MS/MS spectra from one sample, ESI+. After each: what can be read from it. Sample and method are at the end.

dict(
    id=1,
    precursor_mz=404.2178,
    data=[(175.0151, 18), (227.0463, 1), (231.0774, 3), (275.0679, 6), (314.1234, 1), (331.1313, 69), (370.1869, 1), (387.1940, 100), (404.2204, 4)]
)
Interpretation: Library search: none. Ranked ion formulas (unconfirmed): C21H30N3O5+ (score 0.74, explains 93%). Under C21H30N3O5+: assigned ions: 387.1940 C21H27N2O5+, 331.1313 C17H19N2O5+, 275.0679 C13H11N2O5+. Observed at 0.8 min.

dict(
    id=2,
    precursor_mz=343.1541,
    data=[(59.0624, 3), (83.0492, 8, "C5H7O+"), (105.0341, 17, "C7H5O+"), (122.0994, 4), (129.0723, 2), (163.0746, 100, "C10H11O2+"), (163.1074, 3), (168.1011, 2), (181.0832, 1), (196.0966, 9), (227.0525, 6), (233.0625, 1), (234.0636, 17), (283.1164, 3), (283.1591, 5), (287.0669, 8), (300.9724, 6), (326.2578, 1)]
)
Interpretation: Best ion formula, uncertain: C20H23O5+. A better scan would help confirm this. Estimated probability 0.72. Observed at 1.0 min.
Structure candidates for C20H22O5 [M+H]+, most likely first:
Di(propylene glycol) dibenzoate, CC(COCC(C)OC(=O)c1ccccc1)OC(=O)c1ccccc1 (17%)
3-(3-benzoyloxypropoxy)propyl benzoate, O=C(OCCCOCCCOC(=O)c1ccccc1)c1ccccc1 (5%)
2-(2-benzoyloxypropoxy)propyl benzoate, CC(COC(=O)c1ccccc1)OCC(C)OC(=O)c1ccccc1 (5%)
2-(1-benzoyloxypropan-2-yloxy)propyl benzoate, CC(COC(=O)c1ccccc1)OC(C)COC(=O)c1ccccc1 (3%)
not listed (70%)

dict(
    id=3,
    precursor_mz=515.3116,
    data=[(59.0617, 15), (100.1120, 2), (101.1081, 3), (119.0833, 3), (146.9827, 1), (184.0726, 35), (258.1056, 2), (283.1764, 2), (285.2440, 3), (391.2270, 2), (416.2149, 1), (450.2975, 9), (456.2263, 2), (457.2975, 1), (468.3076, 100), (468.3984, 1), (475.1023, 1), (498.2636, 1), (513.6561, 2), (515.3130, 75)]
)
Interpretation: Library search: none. Ranked ion formulas (unconfirmed): C29H43N2O6+ (score 0.21, explains 71%). Observed at 1.1 min.

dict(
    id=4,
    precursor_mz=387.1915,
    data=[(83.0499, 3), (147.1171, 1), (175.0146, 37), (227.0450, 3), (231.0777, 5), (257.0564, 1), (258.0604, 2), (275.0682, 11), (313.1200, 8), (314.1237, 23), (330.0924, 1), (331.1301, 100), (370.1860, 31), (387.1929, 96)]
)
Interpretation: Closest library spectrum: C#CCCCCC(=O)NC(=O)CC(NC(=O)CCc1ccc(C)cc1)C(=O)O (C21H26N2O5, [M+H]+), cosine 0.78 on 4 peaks; too weak to name it. Ranked ion formulas (unconfirmed): C21H27N2O5+ (score 0.54, explains 94%). Top candidate: [M+H]+ of C21H26N2O5. Under C21H27N2O5+: main product ions: 331.1301 C17H19N2O5+, 313.1200 C17H17N2O4+, 275.0682 C13H11N2O5+, 231.0777 C12H11N2O3+. Precursor loses C4H8 to 331.1301. Observed at 0.8 min.

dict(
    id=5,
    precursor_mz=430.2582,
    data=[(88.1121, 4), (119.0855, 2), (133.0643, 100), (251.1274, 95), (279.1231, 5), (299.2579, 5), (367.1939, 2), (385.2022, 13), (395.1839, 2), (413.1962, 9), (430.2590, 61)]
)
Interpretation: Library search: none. Ranked ion formulas (unconfirmed): C25H36NO5+ (score 0.57, explains 79%). Under C25H36NO5+: assigned ions: 385.2022 C23H29O5+, 279.1231 C15H19O5+, 251.1274 C14H19O4+, 133.0643 C9H9O+. Observed at 1.0 min.

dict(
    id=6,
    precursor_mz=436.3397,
    data=[(135.1154, 4), (149.0228, 3), (163.1477, 5, "C12H19+"), (183.1149, 4), (205.1556, 6), (217.1568, 4), (223.1684, 14, "C14H23O2+"), (227.1832, 3), (237.1771, 3), (253.1914, 4), (257.1880, 3), (301.2540, 4), (319.2620, 7, "C21H35O2+"), (323.2703, 6), (337.2917, 3), (341.2823, 10, "C24H37O+ (loss of C2H9NO3)"), (347.2688, 3), (351.0884, 4), (355.3007, 7, "C25H39O+ (loss of CH7NO3)"), (359.2926, 14, "C24H39O2+ (loss of C2H7NO2)"), (365.2838, 12, "C26H37O+ (loss of H9NO3)"), (373.3075, 7, "C25H41O2+ (loss of CH5NO2)"), (383.2939, 34, "C26H39O2+ (loss of 2 H2O + NH3)"), (401.3051, 35, "C26H41O3+ (loss of H2O + NH3)"), (407.1295, 16), (407.1808, 100), (419.3142, 84, "C26H43O4+ (loss of NH3)"), (436.3404, 52, "precursor")]
)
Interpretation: Best ion formula, uncertain: C26H46NO4+. A better scan would help confirm this. Estimated probability 0.59. Observed at 0.9 min.

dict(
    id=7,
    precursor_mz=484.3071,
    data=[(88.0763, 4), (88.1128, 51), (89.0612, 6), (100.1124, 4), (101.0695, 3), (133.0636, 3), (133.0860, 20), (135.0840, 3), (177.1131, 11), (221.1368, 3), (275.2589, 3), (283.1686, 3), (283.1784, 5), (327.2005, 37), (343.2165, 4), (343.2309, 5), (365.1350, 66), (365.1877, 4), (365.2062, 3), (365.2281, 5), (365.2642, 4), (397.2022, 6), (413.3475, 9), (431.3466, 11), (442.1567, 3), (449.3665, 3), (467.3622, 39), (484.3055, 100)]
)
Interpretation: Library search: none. No confident formula. Fragments with one fitting formula: 100.1124 C6H14N+, 88.1128 C5H14N+, 88.0763 C4H10NO+. Observed at 1.0 min.

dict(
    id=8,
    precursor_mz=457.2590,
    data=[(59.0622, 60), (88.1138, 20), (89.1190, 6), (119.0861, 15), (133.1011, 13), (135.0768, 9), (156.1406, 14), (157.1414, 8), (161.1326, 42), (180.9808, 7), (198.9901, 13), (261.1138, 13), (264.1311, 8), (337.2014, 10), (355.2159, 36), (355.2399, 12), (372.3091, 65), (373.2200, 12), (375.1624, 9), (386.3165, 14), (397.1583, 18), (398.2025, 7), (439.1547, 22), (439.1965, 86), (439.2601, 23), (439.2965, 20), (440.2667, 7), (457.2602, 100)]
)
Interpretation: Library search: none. No confident formula. Fragments with one fitting formula: 161.1326 C12H17+, 133.1011 C10H13+, 119.0861 C9H11+. Observed at 1.1 min.

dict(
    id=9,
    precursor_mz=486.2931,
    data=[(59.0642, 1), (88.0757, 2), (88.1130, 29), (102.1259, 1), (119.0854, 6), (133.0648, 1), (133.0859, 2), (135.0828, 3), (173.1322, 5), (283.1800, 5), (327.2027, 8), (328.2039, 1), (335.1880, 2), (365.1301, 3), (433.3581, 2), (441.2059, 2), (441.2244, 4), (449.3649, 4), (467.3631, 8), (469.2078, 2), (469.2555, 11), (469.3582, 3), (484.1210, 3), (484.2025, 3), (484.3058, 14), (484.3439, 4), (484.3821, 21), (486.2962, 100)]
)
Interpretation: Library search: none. No confident formula. Fragments with one fitting formula: 173.1322 C13H17+, 119.0854 C9H11+, 88.1130 C5H14N+, 88.0757 C4H10NO+. Observed at 1.0 min.

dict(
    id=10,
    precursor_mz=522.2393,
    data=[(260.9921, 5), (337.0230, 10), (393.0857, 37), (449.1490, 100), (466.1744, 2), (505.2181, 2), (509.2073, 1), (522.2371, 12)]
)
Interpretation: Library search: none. Ranked ion formulas (unconfirmed): C23H40NO10S+ (score 0.16, explains 89%). Observed at 0.9 min.

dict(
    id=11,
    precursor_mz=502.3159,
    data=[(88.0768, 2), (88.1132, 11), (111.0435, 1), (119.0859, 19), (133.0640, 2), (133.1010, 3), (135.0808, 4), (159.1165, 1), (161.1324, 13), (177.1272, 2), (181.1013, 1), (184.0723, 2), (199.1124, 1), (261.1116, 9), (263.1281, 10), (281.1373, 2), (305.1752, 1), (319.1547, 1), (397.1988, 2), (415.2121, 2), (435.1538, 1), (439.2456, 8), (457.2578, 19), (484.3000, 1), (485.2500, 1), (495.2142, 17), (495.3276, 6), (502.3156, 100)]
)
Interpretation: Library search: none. No confident formula. Precursor loses C2H7N to 457.2578. Fragments with one fitting formula: 161.1324 C12H17+, 159.1165 C12H15+, 133.1010 C10H13+, 119.0859 C9H11+, 88.1132 C5H14N+, 88.0768 C4H10NO+. Observed at 1.0 min.

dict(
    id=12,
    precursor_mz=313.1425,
    data=[(57.0722, 1), (65.0384, 1), (91.0543, 69, "C7H7+"), (121.0287, 5, "C7H5O2+"), (127.0860, 1), (131.0813, 3), (132.0873, 1), (149.0223, 100, "C8H5O3+"), (159.0761, 1), (167.0322, 2), (187.1097, 1), (191.0689, 3), (205.0848, 23, "C12H13O3+"), (205.1068, 1), (212.1129, 1), (215.1323, 1), (215.1418, 7, "C15H19O+ (loss of C4H2O3)"), (239.0697, 2), (268.1756, 2), (278.1686, 1), (278.2183, 2), (295.2079, 1), (296.1666, 4), (313.1430, 10, "precursor")]
)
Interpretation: [M+H]+ of C19H20O4; probably Benzyl butyl phthalate, CCCCOC(=O)c1ccccc1C(=O)OCc1ccccc1 or a near isomer. Class: Benzene and substituted derivatives. Estimated probability 0.80. Observed at 1.1 min.
Structure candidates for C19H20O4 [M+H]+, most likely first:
Benzyl butyl phthalate, CCCCOC(=O)c1ccccc1C(=O)OCc1ccccc1 (45%)
not listed (55%)

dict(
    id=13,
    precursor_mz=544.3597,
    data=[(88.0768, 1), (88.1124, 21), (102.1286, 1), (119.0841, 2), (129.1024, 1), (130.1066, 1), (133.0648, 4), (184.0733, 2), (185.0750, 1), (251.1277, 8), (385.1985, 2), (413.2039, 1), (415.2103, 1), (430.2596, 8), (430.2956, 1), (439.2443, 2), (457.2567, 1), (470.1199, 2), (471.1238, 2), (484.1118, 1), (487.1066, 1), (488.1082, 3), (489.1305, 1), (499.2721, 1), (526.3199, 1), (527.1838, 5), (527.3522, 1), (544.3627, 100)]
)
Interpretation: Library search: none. No confident formula. Fragments with one fitting formula: 102.1286 C6H16N+, 88.1124 C5H14N+. Observed at 1.0 min.

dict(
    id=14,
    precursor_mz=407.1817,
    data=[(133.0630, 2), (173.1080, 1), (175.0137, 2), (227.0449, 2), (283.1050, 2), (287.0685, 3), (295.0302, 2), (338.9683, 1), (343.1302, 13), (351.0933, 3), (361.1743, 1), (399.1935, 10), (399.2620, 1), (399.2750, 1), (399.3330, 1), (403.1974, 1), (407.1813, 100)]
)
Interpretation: Best ion formula, uncertain: C23H28NaO5+. This ion alone may not settle the call. Observed at 0.9 min.

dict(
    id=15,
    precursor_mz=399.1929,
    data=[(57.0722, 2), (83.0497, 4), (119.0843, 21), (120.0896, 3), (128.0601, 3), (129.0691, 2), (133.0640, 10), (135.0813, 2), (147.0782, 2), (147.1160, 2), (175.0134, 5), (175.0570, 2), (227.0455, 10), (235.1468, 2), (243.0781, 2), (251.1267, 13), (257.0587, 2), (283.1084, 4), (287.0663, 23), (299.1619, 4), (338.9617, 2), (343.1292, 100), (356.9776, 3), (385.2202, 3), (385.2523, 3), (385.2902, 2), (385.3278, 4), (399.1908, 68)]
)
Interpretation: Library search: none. Ranked ion formulas (unconfirmed): C22H27N2O5+ (score 0.28, explains 78%). Precursor loses C4H8 to 343.1292. Observed at 0.9 min.

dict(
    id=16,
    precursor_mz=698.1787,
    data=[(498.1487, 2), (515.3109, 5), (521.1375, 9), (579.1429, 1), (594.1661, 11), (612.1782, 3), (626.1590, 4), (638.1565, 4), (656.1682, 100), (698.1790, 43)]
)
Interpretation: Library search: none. Ranked ion formulas (unconfirmed): C26H36NO21+ (score 0.19, explains 92%). Precursor loses C2H2O to 656.1682. Observed at 1.1 min.

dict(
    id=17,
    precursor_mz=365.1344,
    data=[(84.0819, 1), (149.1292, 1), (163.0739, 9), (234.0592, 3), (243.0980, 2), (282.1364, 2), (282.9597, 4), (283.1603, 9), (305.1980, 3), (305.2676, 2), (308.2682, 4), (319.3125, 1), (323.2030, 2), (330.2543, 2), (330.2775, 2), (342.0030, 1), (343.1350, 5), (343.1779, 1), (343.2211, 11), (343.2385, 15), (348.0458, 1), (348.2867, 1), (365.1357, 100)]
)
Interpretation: Best ion formula, uncertain: C20H22NaO5+. This ion alone may not settle the call. Observed at 1.0 min.

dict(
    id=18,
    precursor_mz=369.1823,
    data=[(55.0551, 2), (83.0499, 11, "C5H7O+"), (128.0627, 1), (129.0687, 2), (133.0638, 2), (147.1153, 2), (173.0948, 2), (175.0141, 7), (219.1012, 1), (227.0451, 5, "C12H7N2O3+"), (257.0570, 14, "C13H9N2O4+"), (312.1210, 1), (313.1189, 100, "C17H17N2O4+ (loss of C4H8)"), (369.1815, 57, "precursor")]
)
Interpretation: Best ion formula, uncertain: C21H25N2O4+. Estimated probability 0.73. Observed at 0.8 min.

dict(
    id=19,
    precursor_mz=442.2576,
    data=[(119.0847, 33, "C9H11+"), (129.0541, 1), (133.0635, 3, "C9H9O+"), (133.1004, 1), (135.0793, 5, "C9H11O+"), (157.0999, 1), (159.1143, 1), (171.1155, 1), (187.1110, 1), (199.1111, 1), (207.1015, 2, "C12H15O3+"), (217.1212, 1, "C14H17O2+"), (223.1720, 1), (247.1301, 2), (263.1267, 10, "C15H19O4+"), (323.2698, 1), (359.2976, 1), (365.2834, 1), (383.2926, 3), (397.1996, 22, "C24H29O5+ (loss of C2H7N)"), (401.3016, 2), (419.3156, 5), (425.3058, 2), (436.1576, 4), (436.1804, 1), (436.3391, 4), (437.1909, 3), (442.2573, 100, "precursor")]
)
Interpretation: Best ion formula, uncertain: C26H36NO5+. Estimated probability 0.56. Observed at 0.9 min.

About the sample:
Species: Mus musculus
Study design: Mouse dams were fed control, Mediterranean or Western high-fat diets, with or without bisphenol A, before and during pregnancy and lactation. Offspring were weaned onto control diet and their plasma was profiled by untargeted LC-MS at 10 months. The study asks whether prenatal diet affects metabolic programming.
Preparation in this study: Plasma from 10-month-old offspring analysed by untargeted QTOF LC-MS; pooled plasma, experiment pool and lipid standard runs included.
Treatment: maternal Mediterranean diet plus BPA
Material: plasma
Time: 10 months
Project: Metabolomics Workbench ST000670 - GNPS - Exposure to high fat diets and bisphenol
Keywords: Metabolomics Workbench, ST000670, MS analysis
